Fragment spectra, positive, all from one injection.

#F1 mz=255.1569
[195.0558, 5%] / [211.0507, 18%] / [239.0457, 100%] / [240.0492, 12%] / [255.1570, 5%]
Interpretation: Best ion formula, uncertain: C12H24NaO4+. This scan alone may not settle the call. Much of the strong signal is not assigned to this ion. RT = 13.3 min

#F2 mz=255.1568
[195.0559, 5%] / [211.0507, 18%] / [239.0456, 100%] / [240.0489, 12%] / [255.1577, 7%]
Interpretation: Best ion formula, uncertain: C12H24NaO4+. This scan alone may not settle the call. Much of the strong signal is not assigned to this ion. RT = 13.3 min

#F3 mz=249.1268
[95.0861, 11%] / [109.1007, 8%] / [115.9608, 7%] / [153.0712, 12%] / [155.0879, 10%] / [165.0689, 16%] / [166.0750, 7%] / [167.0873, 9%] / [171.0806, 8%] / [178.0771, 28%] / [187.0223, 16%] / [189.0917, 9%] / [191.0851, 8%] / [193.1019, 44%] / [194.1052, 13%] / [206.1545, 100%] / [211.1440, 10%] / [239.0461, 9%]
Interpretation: Best ion formula, uncertain: C10H21N2O3S+. This spectrum alone may not be enough to confirm it. Much of the strong signal is not assigned to this ion. RT = 13.3 min

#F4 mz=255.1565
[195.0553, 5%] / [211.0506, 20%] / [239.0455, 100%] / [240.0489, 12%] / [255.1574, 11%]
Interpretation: Best ion formula, uncertain: C12H24NaO4+. This scan alone may not settle the call. Much of the strong signal is not assigned to this ion. RT = 13.4 min

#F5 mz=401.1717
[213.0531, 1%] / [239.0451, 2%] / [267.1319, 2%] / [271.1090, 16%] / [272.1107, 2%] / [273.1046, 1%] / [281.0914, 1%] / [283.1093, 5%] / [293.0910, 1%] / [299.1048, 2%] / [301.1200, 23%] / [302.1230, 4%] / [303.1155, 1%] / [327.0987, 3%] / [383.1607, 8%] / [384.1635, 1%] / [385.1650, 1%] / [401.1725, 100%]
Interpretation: Tentative formulas, best first: C16H30N2NaO6S+ (78% of fragment height). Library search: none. RT = 13.4 min

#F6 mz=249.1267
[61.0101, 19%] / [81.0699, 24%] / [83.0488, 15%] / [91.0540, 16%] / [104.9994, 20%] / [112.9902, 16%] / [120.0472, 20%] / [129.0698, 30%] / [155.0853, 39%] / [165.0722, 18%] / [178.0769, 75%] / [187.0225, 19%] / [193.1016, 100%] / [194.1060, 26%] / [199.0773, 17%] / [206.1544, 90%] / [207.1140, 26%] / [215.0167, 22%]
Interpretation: Fragments with one fitting formula: 155.0853 C12H11+, 129.0698 C10H9+, 91.0540 C7H7+, 81.0699 C6H9+. No confident formula. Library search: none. RT = 13.4 min

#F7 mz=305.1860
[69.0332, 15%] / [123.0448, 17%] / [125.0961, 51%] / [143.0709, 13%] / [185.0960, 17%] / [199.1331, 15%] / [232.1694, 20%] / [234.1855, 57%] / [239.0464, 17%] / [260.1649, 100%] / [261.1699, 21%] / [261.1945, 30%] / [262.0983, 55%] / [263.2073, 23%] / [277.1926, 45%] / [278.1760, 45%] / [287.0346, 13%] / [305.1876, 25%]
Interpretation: Best ion formula, uncertain: C17H25N2O3+. This scan alone may not settle the call. (p = 0.84). RT = 13.5 min.
Assigned peaks: m/z 305.1876 C17H25N2O3+ (precursor); m/z 278.1760 C16H24NO3+ (loss of HCN); m/z 277.1926 C16H25N2O2+ (loss of CO); m/z 260.1649 C16H22NO2+ (loss of CH3NO); m/z 234.1855 C15H24NO+ (loss of C2HNO2); m/z 232.1694 C15H22NO+ (loss of C2H3NO2); m/z 199.1331 C11H19O3+; m/z 185.0960 C13H13O+; m/z 143.0709 C7H11O3+; m/z 125.0961 C8H13O+; m/z 123.0448 C7H7O2+; m/z 69.0332 C4H5O+

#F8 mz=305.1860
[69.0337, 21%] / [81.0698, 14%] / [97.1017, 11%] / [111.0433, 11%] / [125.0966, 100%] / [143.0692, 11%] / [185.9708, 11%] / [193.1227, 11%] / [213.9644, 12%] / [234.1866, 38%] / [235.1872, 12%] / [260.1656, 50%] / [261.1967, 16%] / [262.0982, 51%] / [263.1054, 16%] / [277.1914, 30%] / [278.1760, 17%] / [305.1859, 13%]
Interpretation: Best ion formula, uncertain: C17H25N2O3+. This scan alone may not settle the call. (p = 0.84). RT = 13.5 min.
Assigned peaks: m/z 305.1859 C17H25N2O3+ (precursor); m/z 278.1760 C16H24NO3+ (loss of HCN); m/z 277.1914 C16H25N2O2+ (loss of CO); m/z 261.1967 C16H25N2O+ (loss of CO2); m/z 260.1656 C16H22NO2+ (loss of CH3NO); m/z 234.1866 C15H24NO+ (loss of C2HNO2); m/z 193.1227 C12H17O2+; m/z 125.0966 C8H13O+; m/z 111.0433 C6H7O2+; m/z 97.1017 C7H13+; m/z 81.0698 C6H9+; m/z 69.0337 C4H5O+

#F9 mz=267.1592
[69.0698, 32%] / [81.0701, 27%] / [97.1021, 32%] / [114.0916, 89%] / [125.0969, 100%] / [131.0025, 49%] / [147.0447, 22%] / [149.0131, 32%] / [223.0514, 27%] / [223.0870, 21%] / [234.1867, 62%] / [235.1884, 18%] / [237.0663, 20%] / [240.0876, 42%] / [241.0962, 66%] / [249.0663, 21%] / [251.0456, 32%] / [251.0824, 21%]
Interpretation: Probably not a sample metabolite as such: calcium adduct ion, CaC9H27N2O4+. (p = 0.52). RT = 13.5 min

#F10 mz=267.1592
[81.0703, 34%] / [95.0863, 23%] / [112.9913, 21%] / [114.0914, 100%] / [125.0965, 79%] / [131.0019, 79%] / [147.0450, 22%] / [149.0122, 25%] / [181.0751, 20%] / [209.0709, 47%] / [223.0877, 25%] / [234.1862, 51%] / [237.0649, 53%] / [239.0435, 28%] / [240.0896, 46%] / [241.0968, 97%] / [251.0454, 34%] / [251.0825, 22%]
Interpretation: Probably not a sample metabolite as such: calcium adduct ion, CaC9H27N2O4+. (p = 0.52). RT = 13.5 min

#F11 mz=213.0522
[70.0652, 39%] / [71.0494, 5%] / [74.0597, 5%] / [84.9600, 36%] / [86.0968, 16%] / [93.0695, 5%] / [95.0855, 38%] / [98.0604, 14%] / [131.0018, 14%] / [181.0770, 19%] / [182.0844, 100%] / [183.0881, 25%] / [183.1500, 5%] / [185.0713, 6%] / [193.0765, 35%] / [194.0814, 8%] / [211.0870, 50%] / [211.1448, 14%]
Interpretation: Fragments with one fitting formula: 98.0604 C5H8NO+, 93.0695 C7H9+, 71.0494 C4H7O+, 70.0652 C4H8N+. No confident formula. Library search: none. RT = 13.6 min

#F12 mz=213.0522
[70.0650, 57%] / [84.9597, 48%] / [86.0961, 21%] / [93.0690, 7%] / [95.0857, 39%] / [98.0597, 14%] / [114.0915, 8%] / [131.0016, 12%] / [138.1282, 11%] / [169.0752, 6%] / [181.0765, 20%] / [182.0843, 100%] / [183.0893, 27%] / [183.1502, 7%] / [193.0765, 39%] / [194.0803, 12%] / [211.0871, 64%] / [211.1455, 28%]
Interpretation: Fragments with one fitting formula: 70.0650 C4H8N+. No confident formula. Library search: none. RT = 13.6 min

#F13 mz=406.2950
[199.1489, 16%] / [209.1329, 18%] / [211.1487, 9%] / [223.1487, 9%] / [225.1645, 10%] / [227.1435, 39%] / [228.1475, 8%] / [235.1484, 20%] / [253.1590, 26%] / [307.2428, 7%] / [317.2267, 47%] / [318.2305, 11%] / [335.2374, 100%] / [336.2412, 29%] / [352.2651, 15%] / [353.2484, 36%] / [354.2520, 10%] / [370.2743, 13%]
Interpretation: Ion C24H40NO4+, likely [M+H]+ of C24H39NO4; structure open. (p = 0.84). RT = 13.6 min.
Assigned peaks: m/z 370.2743 C24H36NO2+ (loss of 2 H2O); m/z 353.2484 C24H33O2+ (loss of 2 H2O + NH3); m/z 352.2651 C24H34NO+ (loss of 3 H2O); m/z 335.2374 C24H31O+ (loss of H9NO3); m/z 317.2267 C24H29+ (loss of H11NO4); m/z 307.2428 C23H31+ (loss of CH9NO4); m/z 223.1487 C17H19+; m/z 211.1487 C16H19+; m/z 209.1329 C16H17+; m/z 199.1489 C15H19+
Possible structures for C24H39NO4 [M+H]+ (probability): 15% CC(CCC(N)=O)C1CCC2C3C(=O)CC4CC(O)CCC4(C)C3CC(O)C12C (in silico); 85% not listed

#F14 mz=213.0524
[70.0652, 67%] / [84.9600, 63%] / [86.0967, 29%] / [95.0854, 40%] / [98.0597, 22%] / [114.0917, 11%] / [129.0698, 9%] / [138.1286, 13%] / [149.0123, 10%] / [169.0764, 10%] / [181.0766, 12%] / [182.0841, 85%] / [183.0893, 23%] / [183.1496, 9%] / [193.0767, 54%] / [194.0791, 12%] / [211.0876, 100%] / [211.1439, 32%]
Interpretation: Fragments with one fitting formula: 129.0698 C10H9+, 70.0652 C4H8N+. No confident formula. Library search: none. RT = 13.6 min

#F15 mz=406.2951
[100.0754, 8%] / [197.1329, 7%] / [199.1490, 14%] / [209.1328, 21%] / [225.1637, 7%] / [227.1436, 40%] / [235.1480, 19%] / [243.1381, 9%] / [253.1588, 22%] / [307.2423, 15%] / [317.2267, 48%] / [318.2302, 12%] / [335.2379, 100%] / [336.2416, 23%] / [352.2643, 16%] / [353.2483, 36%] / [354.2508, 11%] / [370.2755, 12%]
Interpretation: Ion C24H40NO4+, likely [M+H]+ of C24H39NO4; structure open. (p = 0.84). RT = 13.6 min.
Assigned peaks: m/z 370.2755 C24H36NO2+ (loss of 2 H2O); m/z 353.2483 C24H33O2+ (loss of 2 H2O + NH3); m/z 352.2643 C24H34NO+ (loss of 3 H2O); m/z 335.2379 C24H31O+ (loss of H9NO3); m/z 317.2267 C24H29+ (loss of H11NO4); m/z 307.2423 C23H31+ (loss of CH9NO4); m/z 209.1328 C16H17+; m/z 199.1490 C15H19+; m/z 197.1329 C15H17+; m/z 100.0754 C5H10NO+
Possible structures for C24H39NO4 [M+H]+ (probability): 15% CC(CCC(N)=O)C1CCC2C3C(=O)CC4CC(O)CCC4(C)C3CC(O)C12C (in silico); 85% not listed

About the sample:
Organism or sample type: Pseudomonas aurantiaca
Instrument: maXis
Preparation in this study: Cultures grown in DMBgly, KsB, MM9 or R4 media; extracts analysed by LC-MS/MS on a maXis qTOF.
Sample metadata: medium: KsB; strain: PB-St2
Data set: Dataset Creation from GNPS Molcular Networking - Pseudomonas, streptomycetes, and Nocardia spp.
Keywords: paired omics, Pseudomonas, Nocardia, Streptomycetes
MassIVE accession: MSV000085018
